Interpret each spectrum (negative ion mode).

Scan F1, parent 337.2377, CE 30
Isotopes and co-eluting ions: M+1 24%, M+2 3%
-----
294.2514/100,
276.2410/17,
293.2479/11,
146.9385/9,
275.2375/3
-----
C20H33O4-; most likely C20H34O4 as [M-H]-. No structure assigned. Some main peaks are unassigned, so the spectrum may be mixed. Observed at 5.9 min.

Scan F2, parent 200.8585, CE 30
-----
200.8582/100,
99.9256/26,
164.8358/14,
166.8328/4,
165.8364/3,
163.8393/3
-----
Likely inorganic or metal-containing ion. Confidence 0.80. Observed at 5.9 min.

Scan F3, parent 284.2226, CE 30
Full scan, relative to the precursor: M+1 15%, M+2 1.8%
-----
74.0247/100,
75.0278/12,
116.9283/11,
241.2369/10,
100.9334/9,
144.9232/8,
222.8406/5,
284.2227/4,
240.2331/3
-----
Ranked ion formulas (unconfirmed): C16H30NO3- 0.68. The first would be C16H31NO3 as [M-H]-. Observed at 5.9 min.

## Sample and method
Sample origin: Mus musculus
MS platform: Thermo Orbitrap Exploris 120
Preparation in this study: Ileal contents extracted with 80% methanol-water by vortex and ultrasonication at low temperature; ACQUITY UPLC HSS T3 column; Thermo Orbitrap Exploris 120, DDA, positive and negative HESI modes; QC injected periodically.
This injection: time: 8 weeks; extract: 80% methanol-water; material: ileal contents; dose: 12 mg/kg; strain: C57BL/6J; treatment: sodium fluoride (gavage)
Dataset: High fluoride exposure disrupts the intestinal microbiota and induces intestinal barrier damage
